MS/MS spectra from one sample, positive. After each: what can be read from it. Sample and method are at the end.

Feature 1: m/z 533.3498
productMz 59.061 | i 1.00 | id C2H7N2+
productMz 119.086 | i 0.17 | id C9H11+
productMz 198.090 | i 0.09 | id C6H17NO4P+
productMz 88.113 | i 0.05 | id C5H14N+
productMz 102.128 | i 0.04 | id C6H16N+
Result: Tentative composition C30H50N2O4P+. Another ion of the same compound would help confirm this. Eluted at 207 s.

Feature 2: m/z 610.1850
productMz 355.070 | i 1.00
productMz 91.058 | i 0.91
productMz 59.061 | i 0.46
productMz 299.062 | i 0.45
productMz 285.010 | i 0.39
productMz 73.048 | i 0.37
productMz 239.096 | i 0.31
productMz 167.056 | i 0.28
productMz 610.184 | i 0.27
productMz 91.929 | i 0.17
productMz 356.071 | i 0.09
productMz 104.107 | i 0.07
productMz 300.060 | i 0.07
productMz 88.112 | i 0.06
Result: Reads as siloxane background ion. Eluted at 207 s.

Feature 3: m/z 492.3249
productMz 363.173 | i 1.00 | id C20H28O4P+
productMz 251.047 | i 0.84 | id C12H12O4P+
productMz 307.110 | i 0.64 | id C16H20O4P+
productMz 475.298 | i 0.56 | id C28H44O4P+
productMz 419.235 | i 0.45 | id C24H36O4P+
productMz 59.061 | i 0.36
productMz 57.071 | i 0.15 | id C4H9+
productMz 364.176 | i 0.15
productMz 476.301 | i 0.10
productMz 252.050 | i 0.08
productMz 102.128 | i 0.07
productMz 308.115 | i 0.07
productMz 88.113 | i 0.07
productMz 420.239 | i 0.06
Result: [M+NH4]+ of C28H43O4P; best candidate, uncertain: bis(2,4-ditert-butylphenyl) hydrogen phosphate, CC(C)(C)c1ccc(OP(=O)(O)Oc2ccc(C(C)(C)C)cc2C(C)(C)C)c(C(C)(C)C)c1. Eluted at 208 s.
Candidates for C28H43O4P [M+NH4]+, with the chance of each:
bis(2,4-ditert-butylphenyl) hydrogen phosphate, CC(C)(C)c1ccc(OP(=O)(O)Oc2ccc(C(C)(C)C)cc2C(C)(C)C)c(C(C)(C)C)c1 (0.63)
bis(2,6-ditert-butylphenyl) hydrogen phosphate, CC(C)(C)c1cccc(C(C)(C)C)c1OP(=O)(O)Oc1c(C(C)(C)C)cccc1C(C)(C)C (0.04)
bis(3,5-ditert-butylphenyl) hydrogen phosphate, CC(C)(C)c1cc(OP(=O)(O)Oc2cc(C(C)(C)C)cc(C(C)(C)C)c2)cc(C(C)(C)C)c1 (0.03)
other (0.30)

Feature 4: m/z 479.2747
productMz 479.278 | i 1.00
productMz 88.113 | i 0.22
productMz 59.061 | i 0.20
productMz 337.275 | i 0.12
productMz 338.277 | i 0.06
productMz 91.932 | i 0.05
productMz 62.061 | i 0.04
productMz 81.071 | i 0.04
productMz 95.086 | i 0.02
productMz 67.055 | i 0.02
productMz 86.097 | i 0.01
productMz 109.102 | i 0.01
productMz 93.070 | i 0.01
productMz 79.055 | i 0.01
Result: By mass alone: 109.102 C8H13+, 95.086 C7H11+, 93.070 C7H9+, 88.113 C5H14N+, 86.097 C5H12N+, 81.071 C6H9+, 79.055 C6H7+, 67.055 C5H7+, 62.061 C2H8NO+, 59.061 C2H7N2+. No confident formula. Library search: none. Eluted at 209 s.

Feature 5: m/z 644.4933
productMz 89.060 | i 1.00 | id C4H9O2+
productMz 133.086 | i 0.47 | id C6H13O3+
productMz 459.282 | i 0.41 | id C20H43O11+
productMz 644.497 | i 0.28 | id C32H70NO11+ precursor
productMz 59.061 | i 0.24
productMz 177.113 | i 0.18 | id C8H17O4+
productMz 73.029 | i 0.06 | id C3H5O2+
productMz 460.283 | i 0.05
Result: Ion C32H70NO11+, likely [M+NH4]+ of C32H66O11; structure open. Eluted at 210 s.
Candidates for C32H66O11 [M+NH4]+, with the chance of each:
CCCCCCCCCCCCOCCOCCOCCOCCOCCOCCOCCOCCOCCOCCO (0.37)
CC(C)CC(C)CC(CC(C)C)OCCOCCOCCOCCOCCOCCOCCOCCOCCOCCO (0.06)
CCCCCCCCCCC(C)OCCOCCOCCOCCOCCOCCOCCOCCOCCOCCO (in silico) (0.04)
other (0.53)

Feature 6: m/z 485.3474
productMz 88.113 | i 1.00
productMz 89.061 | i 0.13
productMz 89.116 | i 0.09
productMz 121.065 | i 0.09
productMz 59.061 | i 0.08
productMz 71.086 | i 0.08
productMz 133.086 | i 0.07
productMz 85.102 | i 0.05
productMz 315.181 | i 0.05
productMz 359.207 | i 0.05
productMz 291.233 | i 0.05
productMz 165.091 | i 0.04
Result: Composition C27H49O7+; not identified further. Much of the strong signal is not assigned to this ion. Eluted at 210 s.

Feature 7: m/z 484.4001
productMz 88.113 | i 1.00 | id C5H14N+
productMz 59.061 | i 0.53
productMz 89.060 | i 0.25
productMz 89.116 | i 0.23
productMz 71.086 | i 0.22 | id C5H11+
productMz 441.322 | i 0.20
productMz 121.065 | i 0.19 | id C8H9O+
productMz 315.181 | i 0.17
productMz 133.086 | i 0.16
productMz 85.102 | i 0.15 | id C6H13+
productMz 57.071 | i 0.11 | id C4H9+
productMz 165.091 | i 0.10
productMz 91.933 | i 0.10
productMz 455.156 | i 0.06
Result: Tentative composition C28H54NO5+. Eluted at 211 s.

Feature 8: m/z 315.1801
productMz 121.065 | i 1.00 | id C8H9O+
productMz 89.061 | i 0.60 | id C4H9O2+
productMz 279.280 | i 0.52
productMz 106.087 | i 0.42
productMz 165.091 | i 0.35 | id C10H13O2+
productMz 93.071 | i 0.32 | id C7H9+
productMz 133.086 | i 0.14 | id C6H13O3+
productMz 91.929 | i 0.13
productMz 88.076 | i 0.11
productMz 209.119 | i 0.08 | id C12H17O3+
productMz 91.055 | i 0.08 | id C7H7+
productMz 59.061 | i 0.08
productMz 103.076 | i 0.07 | id C5H11O2+
productMz 132.893 | i 0.07
Result: Ion C16H27O6+, likely [M+H]+ of C16H26O6; structure open. Eluted at 211 s.
Candidates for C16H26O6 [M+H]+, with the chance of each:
2-[2-[2-[2-(2-phenoxyethoxy)ethoxy]ethoxy]ethoxy]ethanol, OCCOCCOCCOCCOCCOc1ccccc1 (0.49)
2,5,8,11,14,17-hexaoxabicyclo[16.4.0]docosa-19,21-diene, C1=CC2OCCOCCOCCOCCOCCOC2C=C1 (0.05)
other (0.46)

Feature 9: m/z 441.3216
productMz 89.060 | i 1.00
productMz 315.181 | i 0.94 | id C16H27O6+
productMz 121.065 | i 0.85 | id C8H9O+
productMz 71.086 | i 0.58 | id C5H11+
productMz 133.086 | i 0.55
productMz 165.091 | i 0.39 | id C10H13O2+
productMz 85.102 | i 0.30 | id C6H13+
productMz 57.071 | i 0.27 | id C4H9+
productMz 59.061 | i 0.19
productMz 441.321 | i 0.19 | id C25H45O6+ precursor
productMz 209.118 | i 0.18 | id C12H17O3+
productMz 93.071 | i 0.17 | id C7H9+
productMz 291.232 | i 0.16 | id C19H31O2+
productMz 247.206 | i 0.15 | id C17H27O+
Result: [M+H]+ of C25H44O6; a weak lead is CCCCCCC(C)(C)c1ccc(OCCOCCOCCOCCOCCO)cc1 or something close to it. Likely class: Benzene and substituted derivatives. Eluted at 211 s.
Candidates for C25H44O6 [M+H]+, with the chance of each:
CCCCCCC(C)(C)c1ccc(OCCOCCOCCOCCOCCO)cc1 (0.19)
CCCCCCCCCc1ccc(OCCOCCOCCOCCOCCO)cc1 (0.13)
other (0.68)

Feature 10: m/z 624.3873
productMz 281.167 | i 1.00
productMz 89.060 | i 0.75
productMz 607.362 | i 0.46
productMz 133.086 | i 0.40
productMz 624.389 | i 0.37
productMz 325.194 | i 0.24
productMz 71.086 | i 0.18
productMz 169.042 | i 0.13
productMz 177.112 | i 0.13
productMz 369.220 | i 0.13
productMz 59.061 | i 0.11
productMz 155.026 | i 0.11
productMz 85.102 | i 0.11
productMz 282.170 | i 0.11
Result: Losses from the precursor: NH3 to 607.362. By mass alone: 89.060 C4H9O2+, 85.102 C6H13+, 71.086 C5H11+, 59.061 C2H7N2+. No confident formula. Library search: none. Eluted at 212 s.

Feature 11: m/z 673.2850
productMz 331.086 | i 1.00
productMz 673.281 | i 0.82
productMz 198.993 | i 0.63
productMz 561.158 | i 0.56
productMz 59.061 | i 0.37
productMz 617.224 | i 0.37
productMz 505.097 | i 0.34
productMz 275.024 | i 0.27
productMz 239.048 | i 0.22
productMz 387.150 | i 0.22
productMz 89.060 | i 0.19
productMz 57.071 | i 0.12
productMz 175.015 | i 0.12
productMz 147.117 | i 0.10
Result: Losses from the precursor: C4H8 to 617.224. By mass alone: 147.117 C11H15+, 89.060 C4H9O2+, 59.061 C2H7N2+, 57.071 C4H9+. No confident formula. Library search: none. Eluted at 212 s.

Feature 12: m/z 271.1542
productMz 121.065 | i 1.00 | id C8H9O+
productMz 89.060 | i 0.43 | id C4H9O2+
productMz 165.091 | i 0.29 | id C10H13O2+
productMz 159.021 | i 0.22
productMz 93.071 | i 0.21 | id C7H9+
productMz 133.087 | i 0.18 | id C6H13O3+
productMz 215.083 | i 0.05
productMz 271.153 | i 0.05 | id C14H23O5+ precursor
productMz 91.055 | i 0.04 | id C7H7+
Result: Likely 2-[2-[2-(2-phenoxyethoxy)ethoxy]ethoxy]ethanol, OCCOCCOCCOCCOc1ccccc1 (C14H22O5, [M+H]+). Eluted at 213 s.
Candidates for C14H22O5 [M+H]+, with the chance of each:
2-[2-[2-(2-phenoxyethoxy)ethoxy]ethoxy]ethanol, OCCOCCOCCOCCOc1ccccc1 (0.76)
other (0.24)

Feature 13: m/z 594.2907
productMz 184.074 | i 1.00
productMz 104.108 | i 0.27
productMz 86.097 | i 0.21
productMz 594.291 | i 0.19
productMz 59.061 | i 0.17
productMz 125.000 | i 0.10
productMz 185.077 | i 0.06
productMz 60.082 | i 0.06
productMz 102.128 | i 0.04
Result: By mass alone: 104.108 C5H14NO+, 86.097 C5H12N+, 60.082 C3H10N+, 59.061 C2H7N2+. No confident formula. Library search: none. Eluted at 213 s.

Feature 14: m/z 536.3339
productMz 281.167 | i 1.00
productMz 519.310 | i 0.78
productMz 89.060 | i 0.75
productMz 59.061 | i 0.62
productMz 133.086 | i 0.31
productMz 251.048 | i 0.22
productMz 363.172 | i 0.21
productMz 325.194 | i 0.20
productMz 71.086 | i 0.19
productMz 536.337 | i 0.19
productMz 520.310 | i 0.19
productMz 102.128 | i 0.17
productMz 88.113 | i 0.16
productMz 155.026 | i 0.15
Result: Losses from the precursor: NH3 to 519.310. By mass alone: 102.128 C6H16N+, 89.060 C4H9O2+, 88.113 C5H14N+, 71.086 C5H11+, 59.061 C2H7N2+. Formula candidates: C23H44F2N7O5+ (100% of fragment height). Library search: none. Eluted at 213 s.

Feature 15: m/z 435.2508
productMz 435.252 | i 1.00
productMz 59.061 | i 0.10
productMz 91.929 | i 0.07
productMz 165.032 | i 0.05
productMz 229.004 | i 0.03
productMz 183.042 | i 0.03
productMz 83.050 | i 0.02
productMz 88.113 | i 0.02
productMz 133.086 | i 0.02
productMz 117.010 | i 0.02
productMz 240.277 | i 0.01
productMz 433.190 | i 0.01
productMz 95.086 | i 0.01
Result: By mass alone: 95.086 C7H11+, 88.113 C5H14N+, 83.050 C5H7O+, 59.061 C2H7N2+. No confident formula. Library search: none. Eluted at 213 s.

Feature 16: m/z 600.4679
productMz 89.060 | i 1.00 | id C4H9O2+
productMz 415.255 | i 0.50 | id C18H39O10+
productMz 133.086 | i 0.49 | id C6H13O3+
productMz 59.061 | i 0.25
productMz 600.470 | i 0.24 | id C30H66NO10+ precursor
productMz 88.113 | i 0.15
productMz 177.112 | i 0.13 | id C8H17O4+
productMz 102.128 | i 0.10
productMz 87.045 | i 0.04 | id C4H7O2+
Result: [M+NH4]+ of C30H62O10; probably Polidocanol, CCCCCCCCCCCCOCCOCCOCCOCCOCCOCCOCCOCCOCCO or a near isomer. Likely class: Organooxygen compounds. Eluted at 214 s.
Candidates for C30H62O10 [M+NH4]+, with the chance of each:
Polidocanol, CCCCCCCCCCCCOCCOCCOCCOCCOCCOCCOCCOCCOCCO (0.83)
other (0.17)

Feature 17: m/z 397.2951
productMz 271.154 | i 1.00 | id C14H23O5+
productMz 121.065 | i 0.85 | id C8H9O+
productMz 89.060 | i 0.62
productMz 71.086 | i 0.57 | id C5H11+
productMz 165.091 | i 0.37 | id C10H13O2+
productMz 85.102 | i 0.28 | id C6H13+
productMz 133.086 | i 0.23
productMz 57.071 | i 0.18 | id C4H9+
productMz 93.071 | i 0.13 | id C7H9+
productMz 59.061 | i 0.12
productMz 272.157 | i 0.09
productMz 209.117 | i 0.09 | id C12H17O3+
productMz 397.294 | i 0.09 | id C23H41O5+ precursor
productMz 147.080 | i 0.07 | id C10H11O+
Result: [M+H]+ of C23H40O5; a weak lead is nonoxynol 4, CCCCCCCCCc1ccc(OCCOCCOCCOCCO)cc1 or something close to it. Eluted at 214 s.
Candidates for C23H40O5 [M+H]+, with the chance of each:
CCCCCCC(C)(C)c1ccc(OCCOCCOCCOCCO)cc1 (0.08)
nonoxynol 4, CCCCCCCCCc1ccc(OCCOCCOCCOCCO)cc1 (0.07)
other (0.85)

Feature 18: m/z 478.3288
productMz 478.330 | i 1.00 | id C24H49NO6P+ precursor
productMz 86.097 | i 0.66 | id C5H12N+
productMz 163.016 | i 0.23 | id C5H8O4P+
productMz 88.113 | i 0.16 | id C5H14N+
productMz 125.000 | i 0.16 | id C2H6O4P+
productMz 419.256 | i 0.11 | id C21H40O6P+
productMz 59.061 | i 0.10
productMz 71.074 | i 0.08
productMz 184.074 | i 0.07 | id C5H15NO4P+
productMz 181.026 | i 0.06 | id C5H10O5P+
productMz 95.086 | i 0.05 | id C7H11+
productMz 337.276 | i 0.05 | id C21H37O3+
productMz 57.071 | i 0.05 | id C4H9+
productMz 102.128 | i 0.05 | id C6H16N+
Result: Probably LPC 16:0, C24H50NO7P, as [M+H-H2O]+. Eluted at 215 s.

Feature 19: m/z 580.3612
productMz 281.167 | i 1.00 | id C17H26ClO+
productMz 89.060 | i 0.73
productMz 563.336 | i 0.59 | id C29H52ClO8+
productMz 133.086 | i 0.36
productMz 580.364 | i 0.28 | id C29H55ClNO8+ precursor
productMz 71.086 | i 0.18 | id C5H11+
productMz 325.194 | i 0.17
productMz 369.220 | i 0.15
productMz 177.112 | i 0.13
productMz 564.341 | i 0.12
productMz 169.042 | i 0.11 | id C9H10ClO+
productMz 282.171 | i 0.10
productMz 155.026 | i 0.09 | id C8H8ClO+
productMz 85.102 | i 0.09 | id C6H13+
Result: Tentative composition C29H55ClNO8+. Eluted at 216 s.
Candidates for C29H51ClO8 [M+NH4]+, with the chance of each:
CCCCCCCCCc1ccc(OCCOCCOCCOCCOCCOCCOCCO)c(Cl)c1 (in silico) (0.18)
other (0.82)

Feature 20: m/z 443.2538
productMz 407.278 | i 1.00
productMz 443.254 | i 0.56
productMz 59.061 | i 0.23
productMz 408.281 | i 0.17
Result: Losses from the precursor: HCl to 407.278. By mass alone: 59.061 C2H7N2+. No confident formula. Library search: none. Eluted at 216 s.

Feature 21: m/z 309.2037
productMz 309.204 | i 1.00 | id C16H30NaO4+ precursor
productMz 103.076 | i 0.89 | id C5H11O2+
productMz 59.050 | i 0.34 | id C3H7O+
productMz 131.107 | i 0.15 | id C7H15O2+
productMz 87.045 | i 0.12 | id C4H7O2+
productMz 175.134 | i 0.05 | id C9H19O3+
productMz 57.071 | i 0.05 | id C4H9+
productMz 91.933 | i 0.04
Result: Likely 2,2,4-Trimethyl-1,3-pentadienol diisobutyrate, CC(C)C(=O)OCC(C)(C)C(OC(=O)C(C)C)C(C)C (C16H30O4, [M+Na]+). Another ion of the same compound would help confirm this. Eluted at 216 s.

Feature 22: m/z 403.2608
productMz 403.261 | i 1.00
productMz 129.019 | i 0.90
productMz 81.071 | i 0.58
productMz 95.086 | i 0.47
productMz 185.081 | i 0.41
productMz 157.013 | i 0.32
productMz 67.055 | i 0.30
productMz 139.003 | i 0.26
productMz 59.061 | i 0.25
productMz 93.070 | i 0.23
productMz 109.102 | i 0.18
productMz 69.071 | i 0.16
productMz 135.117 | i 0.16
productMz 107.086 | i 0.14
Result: By mass alone: 135.117 C10H15+, 109.102 C8H13+, 107.086 C8H11+, 95.086 C7H11+, 93.070 C7H9+, 81.071 C6H9+, 69.071 C5H9+, 67.055 C5H7+, 59.061 C2H7N2+. Formula candidates: C23H35N2O4+ (91% of fragment height). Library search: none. Eluted at 217 s.

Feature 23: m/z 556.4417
productMz 89.060 | i 1.00 | id C4H9O2+
productMz 59.061 | i 0.67
productMz 371.228 | i 0.62 | id C16H35O9+
productMz 133.086 | i 0.50 | id C6H13O3+
productMz 556.443 | i 0.20 | id C28H62NO9+ precursor
productMz 177.113 | i 0.13 | id C8H17O4+
productMz 184.074 | i 0.12 | id C9H12O4+•
productMz 91.932 | i 0.10
productMz 87.045 | i 0.07 | id C4H7O2+
productMz 372.232 | i 0.07
Result: [M+NH4]+ of C28H58O9; probably Octaethylene glycol monododecyl ether, CCCCCCCCCCCCOCCOCCOCCOCCOCCOCCOCCOCCO or a near isomer. Eluted at 217 s.
Candidates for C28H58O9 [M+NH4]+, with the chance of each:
Octaethylene glycol monododecyl ether, CCCCCCCCCCCCOCCOCCOCCOCCOCCOCCOCCOCCO (0.71)
other (0.29)

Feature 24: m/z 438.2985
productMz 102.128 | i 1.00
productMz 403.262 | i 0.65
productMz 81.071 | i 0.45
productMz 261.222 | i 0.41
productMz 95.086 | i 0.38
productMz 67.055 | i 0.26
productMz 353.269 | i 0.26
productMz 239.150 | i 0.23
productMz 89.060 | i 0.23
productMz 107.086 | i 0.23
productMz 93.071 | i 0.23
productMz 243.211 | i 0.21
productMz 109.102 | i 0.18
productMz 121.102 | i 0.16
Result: Losses from the precursor: H2O + NH3 to 403.262. By mass alone: 121.102 C9H13+, 109.102 C8H13+, 107.086 C8H11+, 102.128 C6H16N+, 95.086 C7H11+, 93.071 C7H9+, 89.060 C4H9O2+, 81.071 C6H9+, 67.055 C5H7+. Formula candidates: C21H45NO6P+ (96% of fragment height). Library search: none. Eluted at 218 s.

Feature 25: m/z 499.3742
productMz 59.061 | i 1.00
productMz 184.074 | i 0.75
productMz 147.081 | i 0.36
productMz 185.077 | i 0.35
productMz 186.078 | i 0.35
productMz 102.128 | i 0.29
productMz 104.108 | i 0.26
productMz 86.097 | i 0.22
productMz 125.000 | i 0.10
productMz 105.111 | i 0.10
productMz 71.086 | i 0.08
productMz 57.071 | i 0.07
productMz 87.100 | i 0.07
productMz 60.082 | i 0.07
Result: By mass alone: 104.108 C5H14NO+, 102.128 C6H16N+, 86.097 C5H12N+, 71.086 C5H11+, 60.082 C3H10N+, 59.061 C2H7N2+, 57.071 C4H9+. No confident formula. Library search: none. Eluted at 219 s.

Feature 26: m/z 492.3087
productMz 59.061 | i 1.00
productMz 475.285 | i 0.73 | id C25H44ClO6+
productMz 281.167 | i 0.63
productMz 89.060 | i 0.56
productMz 133.086 | i 0.25
productMz 71.086 | i 0.19 | id C5H11+
productMz 88.113 | i 0.16
productMz 155.026 | i 0.14 | id C8H8ClO+
productMz 363.173 | i 0.14
productMz 102.128 | i 0.14
productMz 251.047 | i 0.14 | id C13H12ClO3+
productMz 476.285 | i 0.14
productMz 57.071 | i 0.13 | id C4H9+
productMz 325.194 | i 0.13
Result: Tentative composition C25H47ClNO6+. Eluted at 219 s.
Candidates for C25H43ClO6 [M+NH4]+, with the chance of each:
CCCCCCCCCc1ccc(OCCOCCOCCOCCOCCO)c(Cl)c1 (in silico) (0.07)
CCCCCCC(C)(C)c1ccc(OCCOCCOCCOCCOCCO)c(Cl)c1 (in silico) (0.05)
other (0.88)

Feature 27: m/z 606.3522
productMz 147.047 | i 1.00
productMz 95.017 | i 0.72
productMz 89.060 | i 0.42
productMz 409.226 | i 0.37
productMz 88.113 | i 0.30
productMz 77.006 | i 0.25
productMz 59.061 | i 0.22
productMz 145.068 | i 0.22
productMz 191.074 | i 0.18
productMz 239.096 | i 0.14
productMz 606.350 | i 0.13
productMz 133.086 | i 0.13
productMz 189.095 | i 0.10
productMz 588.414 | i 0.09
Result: By mass alone: 89.060 C4H9O2+, 88.113 C5H14N+, 59.061 C2H7N2+. No confident formula. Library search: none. Eluted at 219 s.

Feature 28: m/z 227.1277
productMz 121.065 | i 1.00 | id C8H9O+
productMz 84.960 | i 0.79
productMz 93.070 | i 0.33 | id C7H9+
productMz 89.060 | i 0.26 | id C4H9O2+
productMz 143.997 | i 0.19
productMz 90.977 | i 0.15
productMz 184.100 | i 0.15
productMz 165.092 | i 0.14 | id C10H13O2+
productMz 102.971 | i 0.12
productMz 186.058 | i 0.12
productMz 125.987 | i 0.11
productMz 102.129 | i 0.10
productMz 95.086 | i 0.10 | id C7H11+
productMz 91.055 | i 0.10 | id C7H7+
Result: [M+H]+ of C12H18O4; best candidate, uncertain: 2-[2-(2-phenoxyethoxy)ethoxy]ethanol, OCCOCCOCCOc1ccccc1. Eluted at 219 s.
Candidates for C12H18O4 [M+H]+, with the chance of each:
2-[2-(2-phenoxyethoxy)ethoxy]ethanol, OCCOCCOCCOc1ccccc1 (0.56)
other (0.44)

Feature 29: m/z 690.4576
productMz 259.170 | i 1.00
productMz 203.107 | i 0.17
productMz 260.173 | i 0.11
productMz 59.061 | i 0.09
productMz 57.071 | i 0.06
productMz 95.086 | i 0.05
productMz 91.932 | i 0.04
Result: By mass alone: 95.086 C7H11+, 59.061 C2H7N2+, 57.071 C4H9+. No confident formula. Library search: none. Eluted at 220 s.

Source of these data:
Species: Homo sapiens
MS platform: Q-Exactive
Study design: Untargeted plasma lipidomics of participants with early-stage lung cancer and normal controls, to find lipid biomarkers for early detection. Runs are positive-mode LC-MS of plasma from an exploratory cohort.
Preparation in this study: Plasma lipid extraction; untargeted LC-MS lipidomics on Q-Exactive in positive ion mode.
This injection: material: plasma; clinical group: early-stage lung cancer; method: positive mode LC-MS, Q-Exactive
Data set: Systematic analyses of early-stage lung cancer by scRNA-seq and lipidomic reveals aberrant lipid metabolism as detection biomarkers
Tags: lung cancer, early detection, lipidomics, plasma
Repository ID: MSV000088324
